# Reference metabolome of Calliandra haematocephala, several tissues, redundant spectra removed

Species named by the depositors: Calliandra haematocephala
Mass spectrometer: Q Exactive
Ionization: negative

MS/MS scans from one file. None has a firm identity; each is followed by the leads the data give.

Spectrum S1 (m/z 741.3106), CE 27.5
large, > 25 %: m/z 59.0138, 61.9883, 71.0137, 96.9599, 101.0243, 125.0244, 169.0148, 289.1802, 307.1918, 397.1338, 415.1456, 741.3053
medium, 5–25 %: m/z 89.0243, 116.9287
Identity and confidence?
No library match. No confident formula. Small ions: 125.0244 C6H5O3-, 101.0243 C4H5O3-, 89.0243 C3H5O3-, 71.0137 C3H3O2-, 59.0138 C2H3O2-. Commonly read as 89.0243 (lactate), though other structures fit.

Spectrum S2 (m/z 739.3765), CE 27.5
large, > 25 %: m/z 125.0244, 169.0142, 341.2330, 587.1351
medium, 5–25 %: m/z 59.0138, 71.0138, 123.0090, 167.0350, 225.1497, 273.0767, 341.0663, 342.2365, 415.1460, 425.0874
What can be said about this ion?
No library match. No confident formula. Small ions: 125.0244 C6H5O3-, 71.0138 C3H3O2-, 59.0138 C2H3O2-.

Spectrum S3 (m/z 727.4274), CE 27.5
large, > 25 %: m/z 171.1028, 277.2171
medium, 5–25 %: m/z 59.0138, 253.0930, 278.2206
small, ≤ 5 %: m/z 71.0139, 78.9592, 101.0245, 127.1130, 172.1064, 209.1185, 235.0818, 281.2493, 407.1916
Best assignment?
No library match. No confident formula. Small ions: 171.1028 C9H15O3-, 59.0138 C2H3O2-.

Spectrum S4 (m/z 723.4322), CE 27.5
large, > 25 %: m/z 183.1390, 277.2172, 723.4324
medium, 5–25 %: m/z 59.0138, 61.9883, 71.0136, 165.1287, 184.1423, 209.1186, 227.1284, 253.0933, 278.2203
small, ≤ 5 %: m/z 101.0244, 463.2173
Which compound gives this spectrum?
Best ion formula, uncertain: C39H63O12-. Estimated probability 0.50.
Peaks:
  m/z 59.0138 C2H3O2-
  m/z 71.0136 C3H3O2-
  m/z 165.1287 C11H17O-
  m/z 183.1390 C11H19O2-
  m/z 209.1186 C12H17O3-
  m/z 227.1284 C12H19O4-
  m/z 253.0933 C9H17O8-
  m/z 277.2172 C18H29O2-
  m/z 723.4324 precursor

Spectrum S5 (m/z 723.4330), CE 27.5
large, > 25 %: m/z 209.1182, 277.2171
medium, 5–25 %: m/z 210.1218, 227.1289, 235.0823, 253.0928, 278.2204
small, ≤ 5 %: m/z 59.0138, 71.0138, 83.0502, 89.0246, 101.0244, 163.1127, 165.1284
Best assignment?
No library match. Tentative formulas, best first: C39H63O12-, score 0.87. Assuming C39H63O12-: fragments: 277.2171 C18H29O2-, 253.0928 C9H17O8-, 235.0823 C9H15O7-, 227.1289 C12H19O4-, 209.1182 C12H17O3-, 59.0138 C2H3O2-.

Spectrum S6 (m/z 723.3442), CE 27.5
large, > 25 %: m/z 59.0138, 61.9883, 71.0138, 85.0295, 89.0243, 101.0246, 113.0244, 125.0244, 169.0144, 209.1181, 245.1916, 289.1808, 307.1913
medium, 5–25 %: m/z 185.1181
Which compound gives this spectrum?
Best ion formula, uncertain: C33H55O17-. Estimated probability 0.81.
Peaks:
  m/z 59.0138 C2H3O2-
  m/z 71.0138 C3H3O2-
  m/z 85.0295 C4H5O2-
  m/z 89.0243 C3H5O3-
  m/z 101.0246 C4H5O3-
  m/z 113.0244 C5H5O3-
  m/z 125.0244 C6H5O3-
  m/z 169.0144 C7H5O5-
  m/z 185.1181 C10H17O3-
  m/z 209.1181 C12H17O3-
  m/z 245.1916 C17H25O-
  m/z 289.1808 C18H25O3-
  m/z 307.1913 C18H27O4-

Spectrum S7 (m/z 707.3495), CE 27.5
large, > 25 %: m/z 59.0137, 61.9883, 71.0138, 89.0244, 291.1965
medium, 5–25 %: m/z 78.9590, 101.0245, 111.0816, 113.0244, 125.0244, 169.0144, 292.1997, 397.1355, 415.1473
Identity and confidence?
Best ion formula, uncertain: C33H55O16-. Estimated probability 0.59.
Peaks:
  m/z 59.0137 C2H3O2-
  m/z 71.0138 C3H3O2-
  m/z 89.0244 C3H5O3-
  m/z 101.0245 C4H5O3-
  m/z 111.0816 C7H11O-
  m/z 113.0244 C5H5O3-
  m/z 125.0244 C6H5O3-
  m/z 169.0144 C7H5O5-
  m/z 291.1965 C18H27O3-
  m/z 397.1355 C15H25O12-
  m/z 415.1473 C15H27O13-

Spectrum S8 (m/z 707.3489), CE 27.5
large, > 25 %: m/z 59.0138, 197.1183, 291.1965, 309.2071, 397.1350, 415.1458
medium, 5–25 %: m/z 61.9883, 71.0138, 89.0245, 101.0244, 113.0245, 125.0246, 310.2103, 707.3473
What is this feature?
Best ion formula, uncertain: C33H55O16-. Estimated probability 0.68.
Peaks:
  m/z 59.0138 C2H3O2-
  m/z 71.0138 C3H3O2-
  m/z 89.0245 C3H5O3-
  m/z 101.0244 C4H5O3-
  m/z 113.0245 C5H5O3-
  m/z 125.0246 C6H5O3-
  m/z 197.1183 C11H17O3-
  m/z 291.1965 C18H27O3-
  m/z 309.2071 C18H29O4-
  m/z 397.1350 C15H25O12-
  m/z 415.1458 C15H27O13-
  m/z 707.3473 precursor

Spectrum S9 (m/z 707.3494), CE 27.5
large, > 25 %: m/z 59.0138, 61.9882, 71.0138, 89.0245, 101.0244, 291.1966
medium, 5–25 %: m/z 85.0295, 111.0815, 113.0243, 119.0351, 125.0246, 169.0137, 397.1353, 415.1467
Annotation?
Best ion formula, uncertain: C33H55O16-. Estimated probability 0.59.
Peaks:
  m/z 59.0138 C2H3O2-
  m/z 71.0138 C3H3O2-
  m/z 85.0295 C4H5O2-
  m/z 89.0245 C3H5O3-
  m/z 101.0244 C4H5O3-
  m/z 111.0815 C7H11O-
  m/z 113.0243 C5H5O3-
  m/z 119.0351 C4H7O4-
  m/z 125.0246 C6H5O3-
  m/z 169.0137 C7H5O5-
  m/z 291.1966 C18H27O3-
  m/z 397.1353 C15H25O12-
  m/z 415.1467 C15H27O13-

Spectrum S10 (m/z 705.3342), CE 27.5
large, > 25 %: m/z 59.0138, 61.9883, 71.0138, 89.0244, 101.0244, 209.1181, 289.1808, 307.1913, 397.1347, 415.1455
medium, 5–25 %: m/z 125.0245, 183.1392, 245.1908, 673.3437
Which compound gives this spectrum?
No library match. No confident formula. Small ions: 125.0245 C6H5O3-, 101.0244 C4H5O3-, 89.0244 C3H5O3-, 71.0138 C3H3O2-, 59.0138 C2H3O2-. Commonly read as 89.0244 (lactate), though other structures fit.

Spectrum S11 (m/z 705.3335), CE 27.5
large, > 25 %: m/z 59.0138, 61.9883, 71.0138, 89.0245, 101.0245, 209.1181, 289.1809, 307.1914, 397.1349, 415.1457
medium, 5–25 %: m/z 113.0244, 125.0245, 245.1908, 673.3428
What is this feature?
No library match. No confident formula. Small ions: 125.0245 C6H5O3-, 113.0244 C5H5O3-, 101.0245 C4H5O3-, 89.0245 C3H5O3-, 71.0138 C3H3O2-, 59.0138 C2H3O2-. Commonly read as 113.0244 (hexuronic acid or hexose fragment), 89.0245 (lactate), though other structures fit.

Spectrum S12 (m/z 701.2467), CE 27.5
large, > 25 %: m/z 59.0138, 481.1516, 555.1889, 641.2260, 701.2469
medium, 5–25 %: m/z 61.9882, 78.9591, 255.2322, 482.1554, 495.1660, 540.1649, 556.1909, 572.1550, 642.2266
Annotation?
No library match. No confident formula. Precursor loses C2H4O2 to 641.2260, C6H10O4 to 555.1889. Small ions: 59.0138 C2H3O2-.

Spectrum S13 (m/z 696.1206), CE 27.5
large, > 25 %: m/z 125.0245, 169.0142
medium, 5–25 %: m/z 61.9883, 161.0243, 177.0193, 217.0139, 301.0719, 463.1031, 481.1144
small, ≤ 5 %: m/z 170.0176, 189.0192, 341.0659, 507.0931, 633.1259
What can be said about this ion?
Ion C32H26NO17-, likely [M-H]- of C32H27NO17; structure open. Estimated probability 0.78.
Peaks:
  m/z 125.0245 C6H5O3-
  m/z 161.0243 C9H5O3-
  m/z 169.0142 C7H5O5-
  m/z 177.0193 C9H5O4-
  m/z 301.0719 C16H13O6-
  m/z 463.1031 C25H19O9-
  m/z 481.1144 C25H21O10-

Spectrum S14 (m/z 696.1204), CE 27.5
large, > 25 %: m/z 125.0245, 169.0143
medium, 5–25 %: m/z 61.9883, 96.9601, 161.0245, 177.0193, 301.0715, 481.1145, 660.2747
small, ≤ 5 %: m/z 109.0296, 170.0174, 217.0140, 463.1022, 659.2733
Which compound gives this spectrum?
Ion C32H26NO17-, likely [M-H]- of C32H27NO17; structure open. Estimated probability 0.78.
Peaks:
  m/z 125.0245 C6H5O3-
  m/z 161.0245 C9H5O3-
  m/z 169.0143 C7H5O5-
  m/z 177.0193 C9H5O4-
  m/z 301.0715 C16H13O6-
  m/z 481.1145 C25H21O10-

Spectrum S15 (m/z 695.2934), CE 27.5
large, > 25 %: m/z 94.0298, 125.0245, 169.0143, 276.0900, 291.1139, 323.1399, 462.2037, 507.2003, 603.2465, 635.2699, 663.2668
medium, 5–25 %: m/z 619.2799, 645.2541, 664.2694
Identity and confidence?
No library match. No confident formula. Precursor loses CH4O to 663.2668. Small ions: 125.0245 C6H5O3-, 94.0298 C5H4NO-.

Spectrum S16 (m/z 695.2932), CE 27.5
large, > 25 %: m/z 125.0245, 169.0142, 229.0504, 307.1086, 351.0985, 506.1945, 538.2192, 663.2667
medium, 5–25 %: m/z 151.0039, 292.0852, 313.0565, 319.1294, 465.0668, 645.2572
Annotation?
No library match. Tentative formulas, best first: C35H43N4O11-, score 0.30. Precursor loses CH4O to 663.2667. Small ions: 125.0245 C6H5O3-.

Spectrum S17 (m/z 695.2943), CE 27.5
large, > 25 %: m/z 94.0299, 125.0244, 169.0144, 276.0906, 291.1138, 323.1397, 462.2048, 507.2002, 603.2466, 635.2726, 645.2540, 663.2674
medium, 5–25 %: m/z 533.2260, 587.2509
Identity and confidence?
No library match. No confident formula. Precursor loses CH4O to 663.2674, C2H4O2 to 635.2726. Small ions: 125.0244 C6H5O3-, 94.0299 C5H4NO-.

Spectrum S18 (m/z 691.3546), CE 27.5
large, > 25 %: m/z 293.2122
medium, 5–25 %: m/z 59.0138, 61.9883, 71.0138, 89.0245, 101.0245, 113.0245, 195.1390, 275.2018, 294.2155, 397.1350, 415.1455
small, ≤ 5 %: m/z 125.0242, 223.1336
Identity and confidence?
Best ion formula, uncertain: C33H55O15-. Estimated probability 0.80.
Peaks:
  m/z 59.0138 C2H3O2-
  m/z 71.0138 C3H3O2-
  m/z 89.0245 C3H5O3-
  m/z 101.0245 C4H5O3-
  m/z 113.0245 C5H5O3-
  m/z 125.0242 C6H5O3-
  m/z 195.1390 C12H19O2-
  m/z 223.1336 C13H19O3-
  m/z 275.2018 C18H27O2-
  m/z 293.2122 C18H29O3-
  m/z 397.1350 C15H25O12-
  m/z 415.1455 C15H27O13-

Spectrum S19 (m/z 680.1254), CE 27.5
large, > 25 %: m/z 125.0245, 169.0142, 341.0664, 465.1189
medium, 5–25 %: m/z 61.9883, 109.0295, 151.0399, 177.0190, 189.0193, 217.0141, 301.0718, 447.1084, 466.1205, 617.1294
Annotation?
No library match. No confident formula. Small ions: 151.0399 C8H7O3-, 125.0245 C6H5O3-, 109.0295 C6H5O2-.

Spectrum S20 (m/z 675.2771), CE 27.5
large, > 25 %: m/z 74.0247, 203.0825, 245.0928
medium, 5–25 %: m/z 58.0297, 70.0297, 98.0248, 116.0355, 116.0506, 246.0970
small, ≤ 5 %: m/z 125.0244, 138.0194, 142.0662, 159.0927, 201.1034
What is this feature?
Best ion formula, uncertain: C33H43N2O13-. Estimated probability 0.63.
Peaks:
  m/z 58.0297 C2H4NO-
  m/z 70.0297 C3H4NO-
  m/z 74.0247 C2H4NO2-
  m/z 98.0248 C4H4NO2-
  m/z 116.0355 C4H6NO3-
  m/z 116.0506 C8H6N-
  m/z 125.0244 C6H5O3-
  m/z 142.0662 C10H8N-
  m/z 203.0825 C11H11N2O2-
  m/z 245.0928 C13H13N2O3-

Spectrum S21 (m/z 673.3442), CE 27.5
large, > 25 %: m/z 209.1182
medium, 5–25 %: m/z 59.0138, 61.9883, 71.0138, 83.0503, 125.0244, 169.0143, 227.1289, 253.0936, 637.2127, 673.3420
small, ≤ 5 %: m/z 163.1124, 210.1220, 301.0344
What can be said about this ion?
Best ion formula, uncertain: C33H53O14-. Estimated probability 0.75.
Peaks:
  m/z 59.0138 C2H3O2-
  m/z 71.0138 C3H3O2-
  m/z 83.0503 C5H7O-
  m/z 125.0244 C6H5O3-
  m/z 163.1124 C11H15O-
  m/z 169.0143 C7H5O5-
  m/z 209.1182 C12H17O3-
  m/z 227.1289 C12H19O4-
  m/z 253.0936 C9H17O8-
  m/z 673.3420 precursor

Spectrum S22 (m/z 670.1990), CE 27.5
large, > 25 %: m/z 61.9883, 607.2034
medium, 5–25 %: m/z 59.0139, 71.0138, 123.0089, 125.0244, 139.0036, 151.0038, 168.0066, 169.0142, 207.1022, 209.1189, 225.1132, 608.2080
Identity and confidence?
Best ion formula, uncertain: C29H36NO17-. Estimated probability 0.78.
Peaks:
  m/z 59.0139 C2H3O2-
  m/z 71.0138 C3H3O2-
  m/z 125.0244 C6H5O3-
  m/z 169.0142 C7H5O5-
  m/z 207.1022 C12H15O3-
  m/z 209.1189 C12H17O3-
  m/z 225.1132 C12H17O4-

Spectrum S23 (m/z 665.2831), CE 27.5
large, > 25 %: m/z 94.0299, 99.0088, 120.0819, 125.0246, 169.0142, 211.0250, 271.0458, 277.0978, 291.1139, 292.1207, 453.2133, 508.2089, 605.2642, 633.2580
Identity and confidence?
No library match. No confident formula. Precursor loses CH4O to 633.2580, C2H4O2 to 605.2642. Small ions: 125.0246 C6H5O3-, 120.0819 C8H10N-, 99.0088 C4H3O3-, 94.0299 C5H4NO-.

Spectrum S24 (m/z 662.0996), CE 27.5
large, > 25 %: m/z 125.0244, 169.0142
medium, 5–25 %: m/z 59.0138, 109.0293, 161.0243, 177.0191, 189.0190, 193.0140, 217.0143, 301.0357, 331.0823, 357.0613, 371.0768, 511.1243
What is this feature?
Best ion formula, uncertain: C28H24NO18-. Estimated probability 0.59.
Peaks:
  m/z 59.0138 C2H3O2-
  m/z 109.0293 C6H5O2-
  m/z 125.0244 C6H5O3-
  m/z 161.0243 C9H5O3-
  m/z 169.0142 C7H5O5-
  m/z 177.0191 C9H5O4-
  m/z 193.0140 C9H5O5-
  m/z 301.0357 C15H9O7-
  m/z 331.0823 C17H15O7-
  m/z 357.0613 C18H13O8-
  m/z 371.0768 C19H15O8-
  m/z 511.1243 C26H23O11-
Possible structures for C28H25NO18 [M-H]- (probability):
  NC(=O)CC1OC(O)C(OC(=O)c2cc(O)c(O)c(O)c2)C(OC(=O)c2cc(O)c(O)c(O)c2)C1OC(=O)c1cc(O)c(O)c(O)c1: 33%
  other: 67%

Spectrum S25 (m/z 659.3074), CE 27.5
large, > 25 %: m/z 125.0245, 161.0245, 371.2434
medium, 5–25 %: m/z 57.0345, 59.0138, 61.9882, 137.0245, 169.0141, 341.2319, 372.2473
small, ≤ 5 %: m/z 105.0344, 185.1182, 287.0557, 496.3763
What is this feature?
Best ion formula, uncertain: C35H47O12-. Estimated probability 0.76.
Peaks:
  m/z 57.0345 C3H5O-
  m/z 59.0138 C2H3O2-
  m/z 125.0245 C6H5O3-
  m/z 137.0245 C7H5O3-
  m/z 161.0245 C9H5O3-
  m/z 169.0141 C7H5O5-
  m/z 185.1182 C10H17O3-
  m/z 287.0557 C15H11O6-
  m/z 371.2434 C20H35O6-

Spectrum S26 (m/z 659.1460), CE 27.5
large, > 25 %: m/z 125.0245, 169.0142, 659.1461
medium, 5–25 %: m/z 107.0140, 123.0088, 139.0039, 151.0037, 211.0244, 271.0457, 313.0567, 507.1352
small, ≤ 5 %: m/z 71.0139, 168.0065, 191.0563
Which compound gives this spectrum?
Ion C27H31O19-, likely [M-H]- of C27H32O19; structure open. Estimated probability 0.84.
Peaks:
  m/z 71.0139 C3H3O2-
  m/z 125.0245 C6H5O3-
  m/z 169.0142 C7H5O5-
  m/z 191.0563 C7H11O6-
  m/z 211.0244 C9H7O6-
  m/z 271.0457 C11H11O8-
  m/z 313.0567 C13H13O9-
  m/z 507.1352 C20H27O15-
  m/z 659.1461 precursor

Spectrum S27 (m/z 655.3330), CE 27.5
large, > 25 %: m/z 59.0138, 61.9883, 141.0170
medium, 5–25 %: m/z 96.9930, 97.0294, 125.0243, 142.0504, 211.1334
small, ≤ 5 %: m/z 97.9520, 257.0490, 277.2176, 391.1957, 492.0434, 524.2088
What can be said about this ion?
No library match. No confident formula. Small ions: 125.0243 C6H5O3-, 97.0294 C5H5O2-, 59.0138 C2H3O2-.

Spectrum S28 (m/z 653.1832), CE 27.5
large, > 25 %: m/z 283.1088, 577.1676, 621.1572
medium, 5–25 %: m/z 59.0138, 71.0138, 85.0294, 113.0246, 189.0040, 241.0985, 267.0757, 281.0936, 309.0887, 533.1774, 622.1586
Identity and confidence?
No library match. No confident formula. Precursor loses CH4O to 621.1572. Small ions: 113.0246 C5H5O3-, 85.0294 C4H5O2-, 71.0138 C3H3O2-, 59.0138 C2H3O2-.

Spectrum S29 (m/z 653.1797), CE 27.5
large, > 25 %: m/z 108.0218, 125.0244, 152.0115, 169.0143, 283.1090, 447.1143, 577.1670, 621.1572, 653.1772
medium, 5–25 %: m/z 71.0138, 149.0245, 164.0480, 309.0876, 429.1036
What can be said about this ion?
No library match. No confident formula. Small ions: 125.0244 C6H5O3-, 71.0138 C3H3O2-.
